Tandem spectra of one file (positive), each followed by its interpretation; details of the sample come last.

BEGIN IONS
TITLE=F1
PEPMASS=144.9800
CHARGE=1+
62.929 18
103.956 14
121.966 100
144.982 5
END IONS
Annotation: Reads as inorganic or metal-containing ion. A better scan would help confirm this. Eluted at 673 s.

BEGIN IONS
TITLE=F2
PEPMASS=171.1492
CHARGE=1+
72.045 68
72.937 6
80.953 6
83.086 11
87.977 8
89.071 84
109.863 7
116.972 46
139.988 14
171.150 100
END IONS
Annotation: Tentatively 3-Cyclohexyl-1,1-dimethylurea, CN(C)C(=O)NC1CCCCC1 (C9H18N2O, [M+H]+). Eluted at 675 s.
Structure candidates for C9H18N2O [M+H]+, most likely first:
- 3-Cyclohexyl-1,1-dimethylurea, CN(C)C(=O)NC1CCCCC1: 56%
- not listed: 44%
Peak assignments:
- m/z 72.045 C3H6NO+ (loss of C6H13N)
- m/z 83.086 C6H11+ (loss of C3H8N2O)
- m/z 89.071 C3H9N2O+ (loss of C6H10)
- m/z 171.150 precursor

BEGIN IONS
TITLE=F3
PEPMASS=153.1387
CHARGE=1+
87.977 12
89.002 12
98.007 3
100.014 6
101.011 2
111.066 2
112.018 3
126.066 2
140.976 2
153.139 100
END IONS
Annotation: Ion formula C9H17N2+; adduct and structure open. A better scan would help confirm this. Eluted at 676 s.

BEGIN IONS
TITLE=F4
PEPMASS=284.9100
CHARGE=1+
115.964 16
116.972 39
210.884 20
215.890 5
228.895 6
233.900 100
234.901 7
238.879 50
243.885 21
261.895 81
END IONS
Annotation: Reads as inorganic or metal-containing ion. Eluted at 679 s.

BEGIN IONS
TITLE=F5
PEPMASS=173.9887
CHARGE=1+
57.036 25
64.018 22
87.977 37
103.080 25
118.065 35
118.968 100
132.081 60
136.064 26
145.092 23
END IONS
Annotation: Formula: undetermined. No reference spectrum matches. Eluted at 682 s.

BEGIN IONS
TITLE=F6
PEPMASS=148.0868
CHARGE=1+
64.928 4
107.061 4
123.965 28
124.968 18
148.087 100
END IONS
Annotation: Ion formula probably C8H10N3+. Eluted at 684 s.

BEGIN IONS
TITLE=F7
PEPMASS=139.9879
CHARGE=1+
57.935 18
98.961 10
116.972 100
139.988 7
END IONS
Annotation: Reads as inorganic or metal-containing ion. Eluted at 685 s.

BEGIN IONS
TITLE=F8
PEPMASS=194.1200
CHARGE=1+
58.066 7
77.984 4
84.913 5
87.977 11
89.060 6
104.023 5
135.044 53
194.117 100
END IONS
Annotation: Likely formula C11H15NO2 ([M+H]+, ion C11H16NO2+). Eluted at 685 s.
Structure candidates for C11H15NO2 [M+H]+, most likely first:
- Butyl 4-aminobenzoate, CCCCOC(=O)c1ccc(N)cc1: 20%
- pentyl pyridine-4-carboxylate, CCCCCOC(=O)c1ccncc1: 4%
- not listed: 76%
Peak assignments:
- m/z 58.066 C3H8N+ (loss of C8H8O2)
- m/z 135.044 C8H7O2+ (loss of C3H9N)
- m/z 194.117 precursor

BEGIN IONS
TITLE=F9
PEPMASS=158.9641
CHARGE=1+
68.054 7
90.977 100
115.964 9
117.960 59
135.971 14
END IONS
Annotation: Reads as inorganic or metal-containing ion. Eluted at 688 s.

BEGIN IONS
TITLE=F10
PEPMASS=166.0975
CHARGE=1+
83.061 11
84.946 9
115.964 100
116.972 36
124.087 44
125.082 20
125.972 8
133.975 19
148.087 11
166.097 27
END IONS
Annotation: Ion formula C8H12N3O+; adduct and structure open. A better scan would help confirm this. Some main peaks are unassigned, so the spectrum may be mixed. Eluted at 688 s.

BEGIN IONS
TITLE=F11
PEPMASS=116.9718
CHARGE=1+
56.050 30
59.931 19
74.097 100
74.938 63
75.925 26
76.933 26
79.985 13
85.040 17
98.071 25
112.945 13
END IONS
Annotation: Reads as inorganic or metal-containing ion. Eluted at 688 s.

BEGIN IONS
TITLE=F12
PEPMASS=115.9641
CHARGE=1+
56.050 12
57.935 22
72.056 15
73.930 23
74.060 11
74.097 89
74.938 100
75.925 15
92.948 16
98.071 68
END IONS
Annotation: Reads as inorganic or metal-containing ion. A better scan would help confirm this. Eluted at 689 s.

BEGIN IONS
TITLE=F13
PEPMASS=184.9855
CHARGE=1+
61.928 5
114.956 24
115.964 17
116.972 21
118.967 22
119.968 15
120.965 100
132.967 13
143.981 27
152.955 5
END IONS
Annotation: Reads as inorganic or metal-containing ion. Eluted at 690 s.

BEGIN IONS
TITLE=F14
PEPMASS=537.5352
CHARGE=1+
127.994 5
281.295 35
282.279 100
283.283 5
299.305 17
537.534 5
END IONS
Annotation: Tentatively N-[2-(hexadecanoylamino)ethyl]hexadecanamide, CCCCCCCCCCCCCCCC(=O)NCCNC(=O)CCCCCCCCCCCCCCC or a related isomer (C34H68N2O2, [M+H]+). Eluted at 694 s.
Structure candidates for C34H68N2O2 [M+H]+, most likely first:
- N-[2-(hexadecanoylamino)ethyl]hexadecanamide, CCCCCCCCCCCCCCCC(=O)NCCNC(=O)CCCCCCCCCCCCCCC: 68%
- not listed: 32%
Peak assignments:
- m/z 281.295 C18H37N2+
- m/z 282.279 C18H36NO+
- m/z 537.534 precursor

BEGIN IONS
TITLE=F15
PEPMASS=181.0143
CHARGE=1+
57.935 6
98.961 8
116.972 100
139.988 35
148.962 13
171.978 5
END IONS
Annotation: Reads as inorganic or metal-containing ion. Eluted at 697 s.

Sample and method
Organism: Mus musculus
MS platform: Q Exactive
Preparation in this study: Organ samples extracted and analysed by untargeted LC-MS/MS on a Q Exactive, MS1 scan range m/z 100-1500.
Run details: material: spleen; sex: female
Data set: ABX 3D Mouse Plates 22-28
MassIVE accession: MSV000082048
